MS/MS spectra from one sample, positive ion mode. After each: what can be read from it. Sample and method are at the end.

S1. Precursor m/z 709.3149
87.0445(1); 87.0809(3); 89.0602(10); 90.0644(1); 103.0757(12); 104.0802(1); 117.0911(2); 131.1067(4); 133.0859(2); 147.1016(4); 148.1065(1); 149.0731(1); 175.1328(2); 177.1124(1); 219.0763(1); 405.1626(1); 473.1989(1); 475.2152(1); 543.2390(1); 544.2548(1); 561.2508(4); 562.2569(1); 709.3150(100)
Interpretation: Ion formula probably C32H50N2NaO14+. Another ion of the same compound would help confirm this. Confidence 0.81. RT = 232 s.
Annotated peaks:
- 709.3150 C32H50N2NaO14+ precursor
- 177.1124 C8H17O4+
- 175.1328 C9H19O3+
- 149.0731 C8H9N2O+
- 147.1016 C7H15O3+
- 133.0859 C6H13O3+
- 131.1067 C7H15O2+
- 117.0911 C6H13O2+
- 103.0757 C5H11O2+
- 89.0602 C4H9O2+
- 87.0809 C5H11O+
- 87.0445 C4H7O2+

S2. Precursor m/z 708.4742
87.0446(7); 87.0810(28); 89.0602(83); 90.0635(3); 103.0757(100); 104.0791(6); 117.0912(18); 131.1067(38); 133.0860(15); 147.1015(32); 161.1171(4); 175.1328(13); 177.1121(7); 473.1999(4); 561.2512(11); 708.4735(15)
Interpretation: Ion C32H70NO15+, likely [M+NH4]+ of C32H66O15; structure open. Class: Organooxygen compounds. Confidence 0.73. RT = 230 s.
Annotated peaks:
- 708.4735 C32H70NO15+ precursor
- 177.1121 C8H17O4+
- 175.1328 C9H19O3+
- 147.1015 C7H15O3+
- 133.0860 C6H13O3+
- 131.1067 C7H15O2+
- 117.0912 C6H13O2+
- 103.0757 C5H11O2+
- 89.0602 C4H9O2+
- 87.0810 C5H11O+
- 87.0446 C4H7O2+

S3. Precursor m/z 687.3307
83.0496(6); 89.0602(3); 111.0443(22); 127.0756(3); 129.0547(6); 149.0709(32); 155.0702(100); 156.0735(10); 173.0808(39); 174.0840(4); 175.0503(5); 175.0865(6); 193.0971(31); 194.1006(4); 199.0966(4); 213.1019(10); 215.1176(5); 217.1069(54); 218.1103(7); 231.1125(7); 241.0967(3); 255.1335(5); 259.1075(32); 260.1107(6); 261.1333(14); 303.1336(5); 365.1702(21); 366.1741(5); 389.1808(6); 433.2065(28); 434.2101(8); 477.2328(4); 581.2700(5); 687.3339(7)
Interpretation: Ion formula probably C32H51N2O14+. Confidence 0.85. RT = 229 s.
Annotated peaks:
- 687.3339 C32H51N2O14+ precursor
- 581.2700 C28H41N2O11+
- 303.1336 C16H19N2O4+
- 261.1333 C12H21O6+
- 259.1075 C14H15N2O3+
- 255.1335 C12H19N2O4+
- 231.1125 C13H15N2O2+
- 217.1069 C10H17O5+
- 215.1176 C13H15N2O+
- 213.1019 C13H13N2O+
- 193.0971 C10H13N2O2+
- 175.0503 C9H7N2O2+
- 173.0808 C8H13O4+
- 149.0709 C8H9N2O+
- 129.0547 C6H9O3+
- 111.0443 C6H7O2+
- 83.0496 C5H7O+

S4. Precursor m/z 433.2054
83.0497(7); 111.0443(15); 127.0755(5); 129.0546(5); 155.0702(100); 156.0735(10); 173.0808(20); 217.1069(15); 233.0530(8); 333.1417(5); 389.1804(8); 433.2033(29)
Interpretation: Tentatively 1,4,7,14,17,20-hexaoxacyclohexacosane-8,13,21,26-tetrone, O=C1CCCCC(=O)OCCOCCOC(=O)CCCCC(=O)OCCOCCO1 (C20H32O10, [M+H]+). Class: Carboxylic acids and derivatives. Confidence 0.67. RT = 229 s.
Annotated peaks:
- 433.2033 C20H33O10+ precursor
- 389.1804 C18H29O9+
- 233.0530 C5H13O10+
- 217.1069 C10H17O5+
- 173.0808 C8H13O4+
- 129.0546 C6H9O3+
- 127.0755 C7H11O2+
- 111.0443 C6H7O2+
- 83.0497 C5H7O+
Ranked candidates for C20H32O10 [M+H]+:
- 1,4,7,14,17,20-hexaoxacyclohexacosane-8,13,21,26-tetrone, O=C1CCCCC(=O)OCCOCCOC(=O)CCCCC(=O)OCCOCCO1, p=0.67
- something else, p=0.33

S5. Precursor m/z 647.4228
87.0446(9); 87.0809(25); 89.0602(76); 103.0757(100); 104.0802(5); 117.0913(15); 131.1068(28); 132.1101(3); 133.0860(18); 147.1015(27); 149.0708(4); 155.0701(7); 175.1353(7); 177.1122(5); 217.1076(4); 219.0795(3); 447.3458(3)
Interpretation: Ion formula probably C30H63O14+. Confidence 0.55. RT = 229 s.
Annotated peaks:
- 177.1122 C8H17O4+
- 175.1353 C9H19O3+
- 147.1015 C7H15O3+
- 133.0860 C6H13O3+
- 131.1068 C7H15O2+
- 117.0913 C6H13O2+
- 103.0757 C5H11O2+
- 89.0602 C4H9O2+
- 87.0809 C5H11O+
- 87.0446 C4H7O2+
Ranked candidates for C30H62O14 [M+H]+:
- CCCOCCOCCOCCOCCOCCOCCOCCOCCOCCOCCOCCOCCOCCOC, p=0.08
- COCCOCCOCCOCCOCCOCCOCCOCCOCCOCCOCCOCCOCCOC(C)C (in silico), p=0.04
- something else, p=0.88

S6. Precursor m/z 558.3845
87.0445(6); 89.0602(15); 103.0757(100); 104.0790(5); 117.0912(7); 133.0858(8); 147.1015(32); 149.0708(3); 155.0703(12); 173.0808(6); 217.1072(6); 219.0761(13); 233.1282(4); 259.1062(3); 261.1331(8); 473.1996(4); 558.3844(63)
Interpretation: Ion C26H56NO11+, likely [M+NH4]+ of C26H52O11; structure open. Confidence 0.84. RT = 232 s.
Annotated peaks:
- 558.3844 C26H56NO11+ precursor
- 261.1331 C12H21O6+
- 217.1072 C10H17O5+
- 173.0808 C8H13O4+
- 147.1015 C7H15O3+
- 133.0858 C6H13O3+
- 117.0912 C6H13O2+
- 103.0757 C5H11O2+
- 89.0602 C4H9O2+
- 87.0445 C4H7O2+
Ranked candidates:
- COCCOCCOCCOCCOCCOCCOCCOCCOCCCCC(=O)OC(C)(C)C as [M+NH4]+ (in silico), p=0.08
- CCCNCCOCCOCCOCCOCCOCCOCCOCCOCCOCCOCCOC as [M+H]+, p=0.07
- COCCOCCOCCOCCOCCOCCOCCOCCOC(C)C(=O)OC(C)CC(C)C as [M+NH4]+, p=0.03
- something else, p=0.82

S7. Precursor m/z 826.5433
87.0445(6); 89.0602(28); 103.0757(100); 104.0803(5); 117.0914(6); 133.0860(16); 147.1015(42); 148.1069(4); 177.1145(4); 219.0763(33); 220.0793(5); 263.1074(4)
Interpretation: Ion formula probably C41H81NO13P+. This spectrum alone may not be enough to confirm it. Confidence 0.55. RT = 231 s.
Annotated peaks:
- 219.0763 C9H16O4P+
- 147.1015 C7H15O3+
- 133.0860 C6H13O3+
- 117.0914 C6H13O2+
- 103.0757 C5H11O2+
- 89.0602 C4H9O2+
- 87.0445 C4H7O2+

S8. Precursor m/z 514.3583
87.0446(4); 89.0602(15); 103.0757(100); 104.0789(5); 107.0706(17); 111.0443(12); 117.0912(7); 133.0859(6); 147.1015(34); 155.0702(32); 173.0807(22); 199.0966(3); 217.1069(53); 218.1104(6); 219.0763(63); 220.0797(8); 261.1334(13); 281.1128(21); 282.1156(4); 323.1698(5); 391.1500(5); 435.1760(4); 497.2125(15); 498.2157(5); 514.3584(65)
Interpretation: Ion formula probably C24H52NO10+. Another ion of the same compound would help confirm this. Confidence 0.66. RT = 228 s.
Annotated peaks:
- 514.3584 C24H52NO10+ precursor
- 261.1334 C12H21O6+
- 217.1069 C10H17O5+
- 173.0807 C8H13O4+
- 147.1015 C7H15O3+
- 133.0859 C6H13O3+
- 117.0912 C6H13O2+
- 111.0443 C6H7O2+
- 107.0706 C4H11O3+
- 103.0757 C5H11O2+
- 89.0602 C4H9O2+
- 87.0446 C4H7O2+

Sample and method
Species: Homo sapiens
MS platform: Q Exactive
Study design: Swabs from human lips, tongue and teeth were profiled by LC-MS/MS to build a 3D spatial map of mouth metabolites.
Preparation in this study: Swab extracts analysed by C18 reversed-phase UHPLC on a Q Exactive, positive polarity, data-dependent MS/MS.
Material: mouth swab
Method: C18 RP-UHPLC, Q Exactive, positive mode
Dataset: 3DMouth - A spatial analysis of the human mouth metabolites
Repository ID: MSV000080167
